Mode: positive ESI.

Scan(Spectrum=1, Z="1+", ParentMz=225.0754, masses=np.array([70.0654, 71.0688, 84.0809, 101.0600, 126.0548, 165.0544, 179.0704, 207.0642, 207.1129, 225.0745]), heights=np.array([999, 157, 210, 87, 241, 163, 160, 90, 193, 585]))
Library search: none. No confident formula. Losses from the precursor: CH2O2 to 179.0704, C2H4O2 to 165.0544. Small ions: 101.0600 C5H9O2+, 70.0654 C4H8N+. Observed at 0.7 min.

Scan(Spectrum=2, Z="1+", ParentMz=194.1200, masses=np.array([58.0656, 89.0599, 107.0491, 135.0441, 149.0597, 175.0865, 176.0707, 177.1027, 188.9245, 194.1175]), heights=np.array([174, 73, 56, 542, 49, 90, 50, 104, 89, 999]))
C11H16NO2+; most likely C11H15NO2 as [M+H]+. No structure assigned. Confidence 0.82. Observed at 0.7 min.
Structure candidates for C11H15NO2 [M+H]+, most likely first: Butyl 4-aminobenzoate, CCCCOC(=O)c1ccc(N)cc1: 0.27; pentyl pyridine-4-carboxylate, CCCCCOC(=O)c1ccncc1: 0.07; something else: 0.66
Assigned peaks: 58.0656 C3H8N+; 107.0491 C7H7O+ loss of C4H9NO; 135.0441 C8H7O2+ loss of C3H9N; 149.0597 C9H9O2+ loss of C2H7N; 194.1175 precursor

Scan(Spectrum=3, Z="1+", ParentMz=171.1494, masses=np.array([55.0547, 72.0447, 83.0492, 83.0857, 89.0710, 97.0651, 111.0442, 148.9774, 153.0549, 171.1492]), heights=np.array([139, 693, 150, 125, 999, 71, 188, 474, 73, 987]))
[M+H]+ of C9H18N2O; best candidate, uncertain: 3-Cyclohexyl-1,1-dimethylurea, CN(C)C(=O)NC1CCCCC1. Confidence 0.58. Observed at 0.7 min.
Structure candidates for C9H18N2O [M+H]+, most likely first: 3-Cyclohexyl-1,1-dimethylurea, CN(C)C(=O)NC1CCCCC1: 0.58; N,N,4,4,6-pentamethyl-5,6-dihydro-1,3-oxazin-2-amine, CC1CC(C)(C)N=C(N(C)C)O1: 0.03; something else: 0.39
Assigned peaks: 55.0547 C4H7+; 72.0447 C3H6NO+ loss of C6H13N; 83.0492 C5H7O+ loss of C4H12N2; 83.0857 C6H11+ loss of C3H8N2O; 89.0710 C3H9N2O+ loss of C6H10; 97.0651 C6H9O+ loss of C3H10N2; 171.1492 precursor

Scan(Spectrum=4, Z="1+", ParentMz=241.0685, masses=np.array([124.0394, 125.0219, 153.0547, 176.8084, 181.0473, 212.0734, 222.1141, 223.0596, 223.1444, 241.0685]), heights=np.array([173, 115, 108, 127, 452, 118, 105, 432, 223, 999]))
C9H14NaO6+; most likely C9H14O6 as [M+Na]+. No structure assigned. Observed at 0.7 min.

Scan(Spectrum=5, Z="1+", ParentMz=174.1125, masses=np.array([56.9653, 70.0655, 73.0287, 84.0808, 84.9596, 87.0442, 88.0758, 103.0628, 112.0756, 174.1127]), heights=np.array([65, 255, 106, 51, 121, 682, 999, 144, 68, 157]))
C8H16NO3+; most likely C8H15NO3 as [M+H]+. No structure assigned. Confidence 0.77. Observed at 0.7 min.
Assigned peaks: 70.0655 C4H8N+; 73.0287 C3H5O2+; 84.0808 C5H10N+ loss of C3H6O3; 87.0442 C4H7O2+ loss of C4H9NO; 88.0758 C4H10NO+ loss of C4H6O2; 112.0756 C6H10NO+ loss of C2H6O2; 174.1127 precursor

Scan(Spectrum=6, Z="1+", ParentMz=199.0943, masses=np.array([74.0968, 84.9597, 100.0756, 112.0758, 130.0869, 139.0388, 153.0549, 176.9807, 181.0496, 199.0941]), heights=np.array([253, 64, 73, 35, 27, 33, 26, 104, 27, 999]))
The ion is C8H16NaO4+. This ion alone may not settle the call. Observed at 0.8 min.

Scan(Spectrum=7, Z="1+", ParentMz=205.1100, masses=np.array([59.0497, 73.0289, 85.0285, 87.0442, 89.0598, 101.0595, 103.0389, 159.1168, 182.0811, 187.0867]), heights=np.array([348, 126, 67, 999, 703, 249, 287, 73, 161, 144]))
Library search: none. No confident formula. Small ions: 159.1168 C12H15+, 59.0497 C3H7O+. Observed at 0.8 min.

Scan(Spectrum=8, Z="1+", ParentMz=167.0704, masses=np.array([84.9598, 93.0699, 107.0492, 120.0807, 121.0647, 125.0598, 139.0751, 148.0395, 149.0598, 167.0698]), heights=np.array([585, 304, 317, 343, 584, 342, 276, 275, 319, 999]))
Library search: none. No confident formula. Losses from the precursor: H2O to 149.0598, C2H2O to 125.0598, CH2O2 to 121.0647, C2H4O2 to 107.0492. Small ions: 125.0598 C7H9O2+, 121.0647 C8H9O+, 107.0492 C7H7O+, 93.0699 C7H9+. Observed at 0.8 min.

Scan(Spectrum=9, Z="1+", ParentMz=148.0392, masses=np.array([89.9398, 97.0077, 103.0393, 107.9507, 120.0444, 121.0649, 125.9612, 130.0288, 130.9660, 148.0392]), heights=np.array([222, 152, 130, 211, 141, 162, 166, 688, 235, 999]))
C8H6NO2+; most likely C8H5NO2 as [M+H]+. No structure assigned. Observed at 0.8 min.

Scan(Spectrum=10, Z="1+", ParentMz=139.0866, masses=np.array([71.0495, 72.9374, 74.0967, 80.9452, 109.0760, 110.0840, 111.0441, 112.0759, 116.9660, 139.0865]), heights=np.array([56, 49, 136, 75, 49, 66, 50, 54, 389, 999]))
Tentative composition C7H11N2O+. Observed at 0.8 min.

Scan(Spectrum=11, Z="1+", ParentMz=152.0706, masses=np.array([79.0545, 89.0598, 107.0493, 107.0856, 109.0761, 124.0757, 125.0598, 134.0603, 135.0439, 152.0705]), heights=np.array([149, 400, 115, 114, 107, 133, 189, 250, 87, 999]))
The ion is C8H10NO2+. Confidence 1.00. Observed at 0.8 min.
Assigned peaks: 79.0545 C6H7+ loss of C2H3NO2; 107.0493 C7H7O+ loss of CH3NO; 124.0757 C7H10NO+ loss of CO; 125.0598 C7H9O2+ loss of HCN; 134.0603 C8H8NO+ loss of H2O; 135.0439 C8H7O2+ loss of NH3; 152.0705 precursor

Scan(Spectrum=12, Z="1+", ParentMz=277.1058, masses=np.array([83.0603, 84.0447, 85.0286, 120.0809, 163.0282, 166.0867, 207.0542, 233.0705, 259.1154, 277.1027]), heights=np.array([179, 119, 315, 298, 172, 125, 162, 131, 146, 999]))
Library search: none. No confident formula. Small ions: 166.0867 C9H12NO2+, 120.0809 C8H10N+, 85.0286 C4H5O2+, 84.0447 C4H6NO+, 83.0603 C4H7N2+. Observed at 0.8 min.

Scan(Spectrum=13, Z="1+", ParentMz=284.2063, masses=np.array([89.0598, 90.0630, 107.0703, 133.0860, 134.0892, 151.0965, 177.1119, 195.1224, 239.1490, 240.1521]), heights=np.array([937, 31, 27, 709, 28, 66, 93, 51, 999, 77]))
[M+NH4]+ of C12H26O6; best candidate, uncertain: 3,6,9,12,15-Pentaoxaheptadecan-1-ol, CCOCCOCCOCCOCCOCCO. Class: Organooxygen compounds. Confidence 0.55. Observed at 0.9 min.
Structure candidates for C12H26O6 [M+NH4]+, most likely first: 3,6,9,12,15-Pentaoxaheptadecan-1-ol, CCOCCOCCOCCOCCOCCO: 0.55; something else: 0.45
Assigned peaks: 89.0598 C4H9O2+; 133.0860 C6H13O3+; 151.0965 C6H15O4+; 195.1224 C8H19O5+ loss of C4H11NO; 239.1490 C10H23O6+ loss of C2H7N

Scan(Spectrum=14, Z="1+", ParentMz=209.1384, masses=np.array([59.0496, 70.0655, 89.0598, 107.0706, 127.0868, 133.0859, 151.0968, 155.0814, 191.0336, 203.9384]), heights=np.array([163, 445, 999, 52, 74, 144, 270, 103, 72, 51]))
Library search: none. No confident formula. Small ions: 133.0859 C6H13O3+, 127.0868 C6H11N2O+, 107.0706 C4H11O3+, 89.0598 C4H9O2+, 70.0655 C4H8N+, 59.0496 C3H7O+. Observed at 0.9 min.

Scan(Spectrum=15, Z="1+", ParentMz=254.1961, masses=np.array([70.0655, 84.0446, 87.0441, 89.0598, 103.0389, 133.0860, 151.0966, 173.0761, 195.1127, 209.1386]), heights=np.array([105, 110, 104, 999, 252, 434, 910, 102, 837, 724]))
C11H28NO5+; most likely C11H24O5 as [M+NH4]+. No structure assigned. Class: Organooxygen compounds. Confidence 0.72. Observed at 0.9 min.
Structure candidates for C11H24O5 [M+NH4]+, most likely first: 2-[2-[2-(1-ethoxypropan-2-yloxy)ethoxy]ethoxy]ethanol, CCOCC(C)OCCOCCOCCO: 0.15; CCOC(C)COCCOCCOCCO (in silico): 0.07; something else: 0.78
Assigned peaks: 87.0441 C4H7O2+; 89.0598 C4H9O2+; 103.0389 C4H7O3+; 133.0860 C6H13O3+; 151.0966 C6H15O4+; 209.1386 C9H21O5+ loss of C2H7N

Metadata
Organism or sample type: Homo sapiens
Instrument: Q Exactive
Preparation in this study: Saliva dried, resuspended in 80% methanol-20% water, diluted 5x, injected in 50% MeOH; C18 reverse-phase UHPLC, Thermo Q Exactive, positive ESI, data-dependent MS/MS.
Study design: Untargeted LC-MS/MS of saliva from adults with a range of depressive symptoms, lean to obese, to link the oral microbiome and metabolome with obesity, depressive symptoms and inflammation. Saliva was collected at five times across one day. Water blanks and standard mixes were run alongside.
This injection: extract: 80% methanol; material: saliva; time: waking
Study: SEED - Saliva Dataset
Keywords: saliva, human, SEED
MassIVE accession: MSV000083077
